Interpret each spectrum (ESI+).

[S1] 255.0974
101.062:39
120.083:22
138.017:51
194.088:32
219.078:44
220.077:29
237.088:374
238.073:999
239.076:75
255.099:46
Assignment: Best ion formula, uncertain: C11H15N2O5+. This scan alone may not settle the call. Eluted at 2.2 min.

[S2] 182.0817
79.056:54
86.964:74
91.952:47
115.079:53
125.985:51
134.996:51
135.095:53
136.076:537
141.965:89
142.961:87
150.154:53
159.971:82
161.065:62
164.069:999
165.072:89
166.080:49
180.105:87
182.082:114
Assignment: Ion formula C9H12NO3+; adduct and structure open. This scan alone may not settle the call. Eluted at 2.2 min.

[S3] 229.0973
101.067:22
115.053:85
142.064:69
146.058:37
158.096:43 <C11H12N+ (loss of C2HNO2)>
168.066:75
170.066:29
173.106:22
181.075:25
182.083:49
183.092:934 <C12H11N2+ (loss of CH2O2)>
184.096:165
185.100:22
188.074:32
188.104:22
214.080:30
216.156:32
229.097:999 <C13H13N2O2+ (precursor)>
Assignment: [M+H]+ of C13H12N2O2; best candidate, uncertain: CC1=NC(C(=O)O)Cc2c1[nH]c1ccccc21. This scan alone may not settle the call. Eluted at 2.3 min.
Ranked candidates for C13H12N2O2 [M+H]+: CC1=NC(C(=O)O)Cc2c1[nH]c1ccccc21: 0.56; other: 0.44

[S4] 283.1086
85.031:121
96.044:87 <C5H6NO+>
101.061:76
115.053:85
117.071:95
118.064:180
130.068:93
143.072:123
144.081:155 <C10H10N+>
146.061:267 <C9H8NO+>
147.063:76
149.103:74
188.070:999 <C11H10NO2+ (loss of C5H5NO)>
189.071:100
189.142:112
191.104:83
237.072:80
283.109:102 <C16H15N2O3+ (precursor)>
Assignment: Ion formula C16H15N2O3+; adduct and structure open. This scan alone may not settle the call. Eluted at 2.2 min.
Ranked candidates for C16H15N2O3 [M]+: O=C(O)C(Cc1c[nH]c2ccccc12)[n+]1cccc(O)c1 (in silico): 0.18; other: 0.82

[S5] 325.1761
83.048:8
86.098:8
101.060:14 <C5H9O2+>
124.064:13 <C6H8N2O+•>
125.070:23
126.053:35
130.086:15 <C6H12NO2+>
161.112:9
207.112:44
208.116:14
225.123:103 <C11H17N2O3+>
226.125:18
289.155:17 <C16H21N2O3+ (loss of 2 H2O)>
306.182:26
307.167:30 <C16H23N2O4+ (loss of H2O)>
309.153:8
309.182:10
325.176:999 <C16H25N2O5+ (precursor)>
Assignment: Ion formula C16H25N2O5+; adduct and structure open. This scan alone may not settle the call. Eluted at 2.3 min.

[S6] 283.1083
109.100:40
115.053:40
117.055:76 <C5H9O3+>
118.064:189 <C8H8N+>
142.067:95
143.070:74
144.080:188
146.060:440 <C9H8NO+>
165.023:39
170.062:53
188.071:999 <C11H10NO2+ (loss of C5H5NO)>
189.073:130
212.133:44
232.773:36
239.115:42
248.779:39
251.053:35
283.104:39 <C16H15N2O3+ (precursor)>
Assignment: C16H15N2O3+; most likely C16H14N2O3 as [M+H]+. No structure assigned. This scan alone may not settle the call. Eluted at 2.2 min.

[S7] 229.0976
84.045:48 <C4H6NO+>
101.104:42
111.051:44
113.063:60
115.055:71 <C9H7+>
116.064:50
132.076:60
135.089:44
156.063:53
162.047:51
162.094:55
168.069:85 <C11H8N2+•>
183.092:562 <C12H11N2+ (loss of CH2O2)>
184.100:113 <C12H12N2+•>
197.055:46
208.121:58
214.134:57
229.097:999 <C13H13N2O2+ (precursor)>
Assignment: C13H13N2O2+; most likely C13H12N2O2 as [M+H]+. No structure assigned. Eluted at 2.3 min.

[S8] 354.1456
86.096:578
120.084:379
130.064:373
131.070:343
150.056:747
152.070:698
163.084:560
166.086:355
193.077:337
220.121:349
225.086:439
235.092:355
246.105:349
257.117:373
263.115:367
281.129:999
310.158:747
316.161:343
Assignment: By mass alone: 86.096 C5H12N+. Often a marker: 86.096 (leucine or isoleucine immonium); isomers are possible. No confident formula. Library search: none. Eluted at 2.4 min.

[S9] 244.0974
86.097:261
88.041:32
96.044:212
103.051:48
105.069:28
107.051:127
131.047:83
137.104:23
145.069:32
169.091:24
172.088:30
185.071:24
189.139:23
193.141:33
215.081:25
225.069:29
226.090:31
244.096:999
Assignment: Best ion formula, uncertain: C14H14NO3+. Eluted at 2.2 min.

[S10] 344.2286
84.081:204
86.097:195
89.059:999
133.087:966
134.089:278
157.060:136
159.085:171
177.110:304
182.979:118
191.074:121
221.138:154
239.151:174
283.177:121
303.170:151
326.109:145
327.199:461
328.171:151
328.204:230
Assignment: Best ion formula, uncertain: C14H34NO8+. Eluted at 2.3 min.

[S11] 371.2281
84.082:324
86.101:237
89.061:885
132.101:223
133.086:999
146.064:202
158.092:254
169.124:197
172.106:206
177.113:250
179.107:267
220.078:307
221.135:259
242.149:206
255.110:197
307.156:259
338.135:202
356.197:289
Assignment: By mass alone: 133.086 C6H13O3+. Often a marker: 133.086 (polyethylene glycol unit); isomers are possible. No confident formula. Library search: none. Eluted at 2.4 min.

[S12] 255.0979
83.049:85 <C5H7O+>
84.080:34
107.048:54 <C7H7O+>
119.019:46
129.101:44
137.033:59
138.019:154 <C6H4NO3+>
163.124:37
194.059:48
201.062:40
214.161:38
219.078:114
220.064:119
227.141:65
235.830:38
237.088:364 <C11H13N2O4+ (loss of H2O)>
238.070:999 <C11H12NO5+ (loss of NH3)>
239.070:139
Assignment: Best ion formula, uncertain: C11H15N2O5+. This scan alone may not settle the call. Eluted at 2.2 min.

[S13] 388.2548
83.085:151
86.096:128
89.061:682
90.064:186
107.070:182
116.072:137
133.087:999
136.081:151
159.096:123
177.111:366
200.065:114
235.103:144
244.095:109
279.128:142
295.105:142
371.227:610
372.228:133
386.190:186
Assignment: Likely Octaethylene glycol, OCCOCCOCCOCCOCCOCCOCCOCCO (C16H34O9, [M+NH4]+). Eluted at 2.4 min.

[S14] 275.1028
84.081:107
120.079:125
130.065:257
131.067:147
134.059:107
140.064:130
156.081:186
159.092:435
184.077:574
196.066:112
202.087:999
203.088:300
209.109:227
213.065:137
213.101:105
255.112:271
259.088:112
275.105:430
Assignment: C14H15N2O4+; most likely C14H14N2O4 as [M+H]+. No structure assigned. Eluted at 2.4 min.

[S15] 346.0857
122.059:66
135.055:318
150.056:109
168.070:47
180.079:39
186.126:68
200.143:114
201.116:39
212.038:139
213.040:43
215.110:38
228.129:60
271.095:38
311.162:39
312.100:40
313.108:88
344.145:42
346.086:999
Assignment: C16H16N3O4S+; most likely C16H15N3O4S as [M+H]+. No structure assigned. Eluted at 2.2 min.

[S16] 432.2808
87.046:35
89.060:918 <C4H9O2+>
90.062:41
107.071:46 <C4H11O3+>
131.072:36
133.086:999 <C6H13O3+>
134.090:52
177.112:472 <C8H17O4+>
178.117:34
221.138:139 <C10H21O5+>
239.149:43 <C10H23O6+>
265.165:93
283.178:74
327.202:69 <C14H31O8+>
371.227:65 <C16H35O9+ (loss of C2H7NO)>
415.254:767 <C18H39O10+ (loss of NH3)>
416.258:99
432.283:55 <C18H42NO10+ (precursor)>
Assignment: Likely Nonaethylene glycol, OCCOCCOCCOCCOCCOCCOCCOCCOCCO (C18H38O10, [M+NH4]+). Likely class: Organooxygen compounds. Eluted at 2.5 min.
Ranked candidates for C18H38O10 [M+NH4]+: Nonaethylene glycol, OCCOCCOCCOCCOCCOCCOCCOCCOCCO: 0.86; other: 0.14

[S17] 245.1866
86.096:999 <C5H12N+>
87.100:123
97.041:28
109.024:23
120.080:23
131.071:22
132.101:102
147.096:33
148.089:23
160.088:25
199.092:23
199.178:33
201.003:23
213.093:25
214.058:23
228.074:23
241.116:34
245.184:175 <C12H25N2O3+ (precursor)>
Assignment: [M+H]+ of C12H24N2O3; a weak lead is Leucylleucine, CC(C)CC(N)C(=O)NC(CC(C)C)C(=O)O or something close to it. Likely class: Carboxylic acids and derivatives. This scan alone may not settle the call. Eluted at 2.3 min.
Ranked candidates for C12H24N2O3 [M+H]+: Leucylleucine, CC(C)CC(N)C(=O)NC(CC(C)C)C(=O)O: 0.20; H-Leu-Ile-OH, CCC(C)C(NC(=O)C(N)CC(C)C)C(=O)O: 0.06; 2-[[(2S)-2-amino-4-methylpentanoyl]amino]hexanoic acid, CCCCC(NC(=O)C(N)CC(C)C)C(=O)O: 0.06; other: 0.68

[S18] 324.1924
86.098:80
126.092:67 <C7H12NO+>
134.096:67 <C9H12N+>
136.076:971 <C8H10NO+>
137.079:76
164.071:999 <C9H10NO2+>
165.076:190
181.096:172 <C9H13N2O2+>
182.081:719 <C9H12NO3+>
183.089:71
204.072:66
206.081:74 <C11H12NO3+>
208.102:67
247.135:67
250.121:73
289.156:87
306.166:73
322.151:138
Assignment: C16H26N3O4+; most likely C16H25N3O4 as [M+H]+. No structure assigned. Eluted at 2.2 min.
Ranked candidates for C16H25N3O4 [M+H]+: CN(C)c1ccc(C(=O)NCCCCCCC(=O)NO)cc1O (in silico): 0.11; CN(C)c1ccc(C(=O)NCCCCCCC(=O)NO)c(O)c1 (in silico): 0.04; other: 0.85

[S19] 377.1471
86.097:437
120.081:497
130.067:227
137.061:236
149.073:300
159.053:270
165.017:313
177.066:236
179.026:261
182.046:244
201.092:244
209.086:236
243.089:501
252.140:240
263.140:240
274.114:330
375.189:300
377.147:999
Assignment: Best ion formula, uncertain: C20H22N2NaO4+. Eluted at 2.4 min.

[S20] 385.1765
120.083:39
167.074:54 <C12H9N+•>
168.081:41 <C12H10N+>
195.094:160
196.096:66
205.074:104 <C11H11NO3+•>
206.080:110
207.090:100 <C11H13NO3+•>
211.084:47 <C10H13NO4+•>
219.098:57 <C8H15N2O5+>
223.088:70
225.101:65
295.142:93 <C15H21NO5+•>
307.143:149 <C19H19N2O2+ (loss of C2H6O3)>
308.145:39
323.139:186 <C19H19N2O3+ (loss of C2H6O2)>
324.148:314 <C19H20N2O3+•>
385.175:999 <C21H25N2O5+ (precursor)>
Assignment: Best ion formula, uncertain: C21H25N2O5+. Eluted at 2.2 min.

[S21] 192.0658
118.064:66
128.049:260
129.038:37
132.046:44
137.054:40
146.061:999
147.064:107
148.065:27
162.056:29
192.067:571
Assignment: Ion formula C10H10NO3+; adduct and structure open. This scan alone may not settle the call. Eluted at 2.3 min.

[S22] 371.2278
83.063:48
84.079:79
86.096:95
87.046:68
89.060:803 <C4H9O2+>
107.070:84 <C4H11O3+>
110.073:56
133.085:999
134.086:47
162.055:72
177.112:238 <C8H17O4+>
215.086:49
239.139:70
307.109:82
327.203:56 <C14H31O8+ (loss of C2H4O)>
369.198:60
369.238:57
371.228:308 <C16H35O9+ (precursor)>
Assignment: Best ion formula, uncertain: C16H35O9+. This ion alone may not settle the call. Eluted at 2.4 min.

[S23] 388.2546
89.060:782 <C4H9O2+>
90.064:45
107.068:38
120.082:34
133.086:999 <C6H13O3+>
134.090:75
177.112:471 <C8H17O4+>
178.113:52
221.139:86
239.147:54
265.170:37
283.176:41 <C12H27O7+>
327.201:53 <C14H31O8+ (loss of C2H7NO)>
371.227:816 <C16H35O9+ (loss of NH3)>
372.230:125
373.228:42
386.177:37
388.252:55 <C16H38NO9+ (precursor)>
Assignment: Likely Octaethylene glycol, OCCOCCOCCOCCOCCOCCOCCOCCO (C16H34O9, [M+NH4]+). Likely class: Organooxygen compounds. Eluted at 2.4 min.
Ranked candidates for C16H34O9 [M+NH4]+: Octaethylene glycol, OCCOCCOCCOCCOCCOCCOCCOCCO: 0.89; other: 0.11

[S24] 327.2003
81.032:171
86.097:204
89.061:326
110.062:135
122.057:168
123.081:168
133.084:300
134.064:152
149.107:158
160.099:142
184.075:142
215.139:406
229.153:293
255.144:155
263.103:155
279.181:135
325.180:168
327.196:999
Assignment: By mass alone: 123.081 C8H11O+. No confident formula. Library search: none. Eluted at 2.3 min.

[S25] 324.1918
83.087:51 <C6H11+>
86.101:62
115.055:44 <C9H7+>
120.082:77
123.061:50
128.081:70 <C5H10N3O+>
136.075:152 <C8H10NO+>
140.070:65
149.095:47
164.070:999 <C9H10NO2+>
165.073:80
182.081:657 <C9H12NO3+>
196.986:48
226.158:70
266.138:43
283.019:55
295.075:46
313.682:48
Assignment: C16H26N3O4+; most likely C16H25N3O4 as [M+H]+. No structure assigned. This scan alone may not settle the call. Eluted at 2.2 min.
Ranked candidates for C16H25N3O4 [M+H]+: CN(C)c1ccc(C(=O)NCCCCCCC(=O)NO)cc1O (in silico): 0.08; CN(C)c1ccc(C(=O)NCCCCCCC(=O)NO)c(O)c1 (in silico): 0.03; other: 0.89

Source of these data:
Organism or sample type: Homo sapiens
MS platform: maXis
Clinical group: liver cirrhosis
Extract: methanol-water (1:1)
Method: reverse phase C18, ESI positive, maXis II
Material: feces
Project: twin study
Repository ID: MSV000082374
